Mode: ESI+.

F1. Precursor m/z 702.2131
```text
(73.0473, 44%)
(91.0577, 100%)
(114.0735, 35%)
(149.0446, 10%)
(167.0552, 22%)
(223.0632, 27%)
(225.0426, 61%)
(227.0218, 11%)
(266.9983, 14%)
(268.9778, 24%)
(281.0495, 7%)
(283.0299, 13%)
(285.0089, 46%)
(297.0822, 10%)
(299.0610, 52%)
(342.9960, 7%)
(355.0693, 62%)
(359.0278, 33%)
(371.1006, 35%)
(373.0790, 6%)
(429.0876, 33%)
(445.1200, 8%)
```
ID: Reads as siloxane background ion. Estimated probability 0.95. Eluted at 565 s.

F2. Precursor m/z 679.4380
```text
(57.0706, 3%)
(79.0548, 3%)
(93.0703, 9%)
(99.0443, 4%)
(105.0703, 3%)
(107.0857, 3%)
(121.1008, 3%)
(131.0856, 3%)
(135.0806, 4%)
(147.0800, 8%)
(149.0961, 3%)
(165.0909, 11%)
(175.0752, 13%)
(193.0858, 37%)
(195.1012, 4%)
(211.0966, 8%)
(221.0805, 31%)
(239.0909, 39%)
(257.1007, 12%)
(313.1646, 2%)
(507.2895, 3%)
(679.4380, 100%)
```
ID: Ranked ion formulas (unconfirmed): C45H59O5+ (score 0.21, explains 94%). Fragments with one fitting formula: 131.0856 C10H11+, 121.1008 C9H13+, 107.0857 C8H11+, 105.0703 C8H9+, 93.0703 C7H9+, 79.0548 C6H7+, 57.0706 C4H9+. Eluted at 562 s.

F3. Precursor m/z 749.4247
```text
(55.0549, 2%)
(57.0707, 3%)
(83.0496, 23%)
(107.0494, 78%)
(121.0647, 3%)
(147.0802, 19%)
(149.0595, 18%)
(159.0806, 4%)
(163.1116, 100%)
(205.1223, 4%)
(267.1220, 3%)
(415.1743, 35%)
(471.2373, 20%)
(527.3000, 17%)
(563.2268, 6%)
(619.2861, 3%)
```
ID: Ranked ion formulas (unconfirmed): C44H61O10+ (score 0.67, explains 97%); C39H61N2O12+ (score 0.12, explains 100%). The first would be C44H60O10 as [M+H]+. Assuming C44H61O10+: peaks explained: 563.2268 C32H35O9+, 527.3000 C31H43O7+, 471.2373 C27H35O7+, 415.1743 C23H27O7+, 205.1223 C13H17O2+, 163.1116 C11H15O+, 159.0806 C11H11O+, 149.0595 C9H9O2+, 147.0802 C10H11O+, 107.0494 C7H7O+, 83.0496 C5H7O+. Eluted at 567 s.

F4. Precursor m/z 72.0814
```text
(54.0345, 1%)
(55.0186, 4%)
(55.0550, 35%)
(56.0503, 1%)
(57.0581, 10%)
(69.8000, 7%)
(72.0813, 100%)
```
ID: Ion formula probably C4H10N+. Estimated probability 0.87. Eluted at 560 s.
Annotated peaks: 72.0813 C4H10N+ precursor | 55.0550 C4H7+

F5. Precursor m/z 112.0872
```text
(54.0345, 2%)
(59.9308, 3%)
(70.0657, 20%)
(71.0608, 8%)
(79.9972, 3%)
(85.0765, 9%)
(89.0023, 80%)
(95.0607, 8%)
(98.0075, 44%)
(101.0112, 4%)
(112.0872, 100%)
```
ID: C5H10N3+; most likely C5H9N3 as [M+H]+. No structure assigned. Eluted at 558 s.

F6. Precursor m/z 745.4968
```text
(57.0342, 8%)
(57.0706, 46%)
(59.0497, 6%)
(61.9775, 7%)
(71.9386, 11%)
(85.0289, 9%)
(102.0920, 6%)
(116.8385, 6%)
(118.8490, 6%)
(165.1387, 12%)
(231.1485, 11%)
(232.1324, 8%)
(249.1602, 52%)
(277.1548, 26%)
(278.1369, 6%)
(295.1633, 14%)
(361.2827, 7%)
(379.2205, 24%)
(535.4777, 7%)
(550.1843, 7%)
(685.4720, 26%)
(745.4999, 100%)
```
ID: Fragments with one fitting formula: 165.1387 C10H17N2+, 102.0920 C5H12NO+, 85.0289 C4H5O2+, 59.0497 C3H7O+, 57.0706 C4H9+, 57.0342 C3H5O+. Eluted at 563 s.

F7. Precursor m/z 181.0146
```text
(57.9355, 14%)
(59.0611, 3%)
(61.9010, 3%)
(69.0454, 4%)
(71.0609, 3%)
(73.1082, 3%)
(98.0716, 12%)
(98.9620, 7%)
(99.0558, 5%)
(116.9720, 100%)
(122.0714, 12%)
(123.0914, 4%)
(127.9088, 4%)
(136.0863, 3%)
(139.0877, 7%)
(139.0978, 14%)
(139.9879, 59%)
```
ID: Reads as inorganic or metal-containing ion. Estimated probability 0.80. Eluted at 565 s.

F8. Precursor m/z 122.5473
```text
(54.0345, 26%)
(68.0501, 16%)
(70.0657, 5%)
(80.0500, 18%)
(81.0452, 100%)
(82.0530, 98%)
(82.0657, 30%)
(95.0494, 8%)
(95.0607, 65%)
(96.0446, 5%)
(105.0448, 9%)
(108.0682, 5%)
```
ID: Not annotated. Eluted at 560 s.

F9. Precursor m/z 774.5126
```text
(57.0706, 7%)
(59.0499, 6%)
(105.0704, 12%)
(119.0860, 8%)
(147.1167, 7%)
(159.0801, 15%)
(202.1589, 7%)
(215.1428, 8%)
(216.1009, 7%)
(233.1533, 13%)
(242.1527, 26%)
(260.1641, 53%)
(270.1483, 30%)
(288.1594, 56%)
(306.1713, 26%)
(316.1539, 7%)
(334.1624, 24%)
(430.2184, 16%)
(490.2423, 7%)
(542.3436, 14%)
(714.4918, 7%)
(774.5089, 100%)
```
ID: Losses from the precursor: C2H4O2 to 714.4918. Fragments with one fitting formula: 147.1167 C11H15+, 119.0860 C9H11+, 105.0704 C8H9+, 59.0499 C3H7O+, 57.0706 C4H9+. Eluted at 566 s.

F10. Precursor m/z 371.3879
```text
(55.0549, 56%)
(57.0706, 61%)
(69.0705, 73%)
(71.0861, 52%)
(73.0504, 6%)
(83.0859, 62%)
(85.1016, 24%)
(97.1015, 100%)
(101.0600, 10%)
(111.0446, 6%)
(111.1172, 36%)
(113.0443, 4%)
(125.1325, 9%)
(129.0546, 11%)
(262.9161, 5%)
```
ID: C24H51O2+; most likely C24H50O2 as [M+H]+. No structure assigned. Estimated probability 0.80. Eluted at 561 s.
Chance of each structure for C24H50O2 [M+H]+: 0.08 tetracosane-1,14-diol, CCCCCCCCCCC(O)CCCCCCCCCCCCCO | 0.05 tetracosane-1,15-diol, CCCCCCCCCC(O)CCCCCCCCCCCCCCO | 0.04 1,24-Tetracosanediol, OCCCCCCCCCCCCCCCCCCCCCCCCO | 0.04 tetracosane-1,12-diol, CCCCCCCCCCCCC(O)CCCCCCCCCCCO | 0.79 other
Annotated peaks: 125.1325 C9H17+ | 111.1172 C8H15+ | 97.1015 C7H13+ | 85.1016 C6H13+ | 83.0859 C6H11+ | 71.0861 C5H11+ | 69.0705 C5H9+ | 57.0706 C4H9+ | 55.0549 C4H7+

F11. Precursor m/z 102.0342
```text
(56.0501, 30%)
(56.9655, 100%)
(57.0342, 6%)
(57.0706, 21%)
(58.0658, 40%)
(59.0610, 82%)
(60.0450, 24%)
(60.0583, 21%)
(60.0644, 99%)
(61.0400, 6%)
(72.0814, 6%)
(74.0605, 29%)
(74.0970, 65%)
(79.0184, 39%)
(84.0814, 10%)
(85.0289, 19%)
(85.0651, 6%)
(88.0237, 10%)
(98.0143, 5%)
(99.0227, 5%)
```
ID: No confident match or formula. Eluted at 559 s.

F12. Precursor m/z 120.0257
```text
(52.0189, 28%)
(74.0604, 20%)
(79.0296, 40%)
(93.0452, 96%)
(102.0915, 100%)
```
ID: Unassigned. Eluted at 567 s.

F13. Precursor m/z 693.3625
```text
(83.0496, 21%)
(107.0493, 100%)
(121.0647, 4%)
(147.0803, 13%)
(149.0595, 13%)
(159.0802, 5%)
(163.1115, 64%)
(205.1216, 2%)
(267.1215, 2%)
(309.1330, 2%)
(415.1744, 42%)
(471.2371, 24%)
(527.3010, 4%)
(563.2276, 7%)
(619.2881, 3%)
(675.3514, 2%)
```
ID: Ranked ion formulas (unconfirmed): C40H53O10+ (score 0.70, explains 98%). The first would be C40H52O10 as [M+H]+. Assuming C40H53O10+: fragments: 563.2276 C32H35O9+, 527.3010 C31H43O7+, 471.2371 C27H35O7+, 415.1744 C23H27O7+, 163.1115 C11H15O+, 159.0802 C11H11O+, 149.0595 C9H9O2+, 147.0803 C10H11O+, 107.0493 C7H7O+, 83.0496 C5H7O+. Eluted at 568 s.

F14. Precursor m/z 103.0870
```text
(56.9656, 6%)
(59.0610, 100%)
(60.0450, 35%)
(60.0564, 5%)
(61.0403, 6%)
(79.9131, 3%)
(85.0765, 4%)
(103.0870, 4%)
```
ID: C4H11N2O+; most likely C4H10N2O as [M+H]+. No structure assigned. Estimated probability 0.84. Eluted at 561 s.
Chance of each structure for C4H10N2O [M+H]+: 0.07 2,5-dimethyl-1,3,4-oxadiazolidine, CC1NNC(C)O1 | 0.04 N',N'-dimethylacetohydrazide, CC(=O)NN(C)C | 0.89 other
Annotated peaks: 103.0870 C4H11N2O+ precursor | 60.0450 C2H6NO+ | 59.0610 C2H7N2+

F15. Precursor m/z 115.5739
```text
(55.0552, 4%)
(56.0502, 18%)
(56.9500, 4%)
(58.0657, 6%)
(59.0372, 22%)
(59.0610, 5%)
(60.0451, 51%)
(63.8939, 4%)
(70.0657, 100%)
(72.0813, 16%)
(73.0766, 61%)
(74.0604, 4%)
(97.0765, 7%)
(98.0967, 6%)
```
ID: No annotation. Eluted at 567 s.

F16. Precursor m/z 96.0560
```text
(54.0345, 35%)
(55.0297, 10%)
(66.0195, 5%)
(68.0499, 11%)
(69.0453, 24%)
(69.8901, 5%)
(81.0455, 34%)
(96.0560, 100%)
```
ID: Ion formula probably C4H6N3+. Estimated probability 0.70. Eluted at 559 s.
Chance of each structure for C4H5N3 [M+H]+: 0.14 2-aminopyrimidine, Nc1ncccn1 | 0.86 other
Annotated peaks: 96.0560 C4H6N3+ precursor | 69.0453 C3H5N2+ | 55.0297 C2H3N2+ | 54.0345 C3H4N+

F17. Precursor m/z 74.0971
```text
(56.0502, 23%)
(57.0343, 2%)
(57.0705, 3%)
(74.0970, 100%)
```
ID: Ion formula probably C4H12N+. Eluted at 564 s.

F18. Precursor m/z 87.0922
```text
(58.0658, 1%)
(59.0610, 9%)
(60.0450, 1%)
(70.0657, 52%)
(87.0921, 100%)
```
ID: C4H11N2+; most likely C4H10N2 as [M+H]+. No structure assigned. Estimated probability 0.87. Eluted at 562 s.
Annotated peaks: 87.0921 C4H11N2+ precursor | 70.0657 C4H8N+ | 59.0610 C2H7N2+

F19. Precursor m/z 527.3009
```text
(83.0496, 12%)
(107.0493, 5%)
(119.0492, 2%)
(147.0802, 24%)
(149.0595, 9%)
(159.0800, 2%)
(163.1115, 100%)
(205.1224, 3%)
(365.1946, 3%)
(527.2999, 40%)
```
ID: Ranked ion formulas (unconfirmed): C31H43O7+ (score 0.53, explains 100%). Assuming C31H43O7+: fragment formulas: 163.1115 C11H15O+, 149.0595 C9H9O2+, 147.0802 C10H11O+, 107.0493 C7H7O+, 83.0496 C5H7O+. Eluted at 568 s.

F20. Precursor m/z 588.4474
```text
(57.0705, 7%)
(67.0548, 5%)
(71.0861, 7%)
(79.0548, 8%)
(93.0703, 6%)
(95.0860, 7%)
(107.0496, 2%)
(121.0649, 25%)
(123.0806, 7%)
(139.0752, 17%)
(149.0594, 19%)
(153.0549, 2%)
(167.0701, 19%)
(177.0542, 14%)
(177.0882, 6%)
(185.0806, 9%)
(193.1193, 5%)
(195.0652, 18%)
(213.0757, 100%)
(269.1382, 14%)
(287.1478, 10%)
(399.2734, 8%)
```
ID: C32H62NO8+; most likely C32H58O8 as [M+NH4]+. No structure assigned. Class: Carboxylic acids and derivatives. Estimated probability 0.86. Eluted at 568 s.
Chance of each structure for C32H58O8 [M+NH4]+: 0.27 tris(2-ethylhexyl) 2-acetyloxypropane-1,2,3-tricarboxylate, CCCCC(CC)COC(=O)CC(CC(=O)OCC(CC)CCCC)(OC(C)=O)C(=O)OCC(CC)CCCC | 0.73 other
Annotated peaks: 399.2734 C22H39O6+ | 287.1478 C14H23O6+ | 269.1382 C14H21O5+ | 213.0757 C10H13O5+ | 195.0652 C10H11O4+ | 185.0806 C9H13O4+ | 177.0542 C10H9O3+ | 167.0701 C9H11O3+ | 149.0594 C9H9O2+ | 139.0752 C8H11O2+ | 123.0806 C8H11O+ | 121.0649 C8H9O+ | 95.0860 C7H11+ | 93.0703 C7H9+ | 79.0548 C6H7+ | 71.0861 C5H11+ | 67.0548 C5H7+ | 57.0705 C4H9+

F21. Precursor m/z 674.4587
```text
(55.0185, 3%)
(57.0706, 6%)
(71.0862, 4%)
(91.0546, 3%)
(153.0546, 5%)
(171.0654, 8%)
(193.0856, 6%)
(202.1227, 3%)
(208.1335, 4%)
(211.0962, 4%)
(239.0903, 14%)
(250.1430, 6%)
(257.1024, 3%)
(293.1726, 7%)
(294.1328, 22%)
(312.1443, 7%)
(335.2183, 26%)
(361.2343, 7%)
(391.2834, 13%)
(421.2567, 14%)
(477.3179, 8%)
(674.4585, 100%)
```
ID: Ranked ion formulas (unconfirmed): C37H65NNaO8+ (score 0.10, explains 100%). Fragments with one fitting formula: 91.0546 C7H7+, 71.0862 C5H11+, 57.0706 C4H9+, 55.0185 C3H3O+. Eluted at 567 s.

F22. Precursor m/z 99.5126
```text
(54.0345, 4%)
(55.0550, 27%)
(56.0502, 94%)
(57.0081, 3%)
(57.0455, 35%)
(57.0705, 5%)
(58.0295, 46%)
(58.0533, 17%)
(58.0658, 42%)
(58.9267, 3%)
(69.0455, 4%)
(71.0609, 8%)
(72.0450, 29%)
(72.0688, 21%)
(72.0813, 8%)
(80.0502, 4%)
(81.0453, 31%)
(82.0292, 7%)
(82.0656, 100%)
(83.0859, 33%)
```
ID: Not annotated. Eluted at 564 s.

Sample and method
Acquired on: Q Exactive Plus
Preparation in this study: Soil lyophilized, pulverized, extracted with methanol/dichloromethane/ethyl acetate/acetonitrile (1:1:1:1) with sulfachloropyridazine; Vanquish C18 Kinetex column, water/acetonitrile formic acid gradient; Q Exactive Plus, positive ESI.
Sample: method: C18 reverse phase, positive mode, Q Exactive Plus; state: NC; extract: methanol/dichloromethane/ethyl acetate/acetonitrile 1:1:1:1; material: backyard soil; setting: city: Wilmington
Study: Universtiy of Oklahoma USA soils 2019
Repository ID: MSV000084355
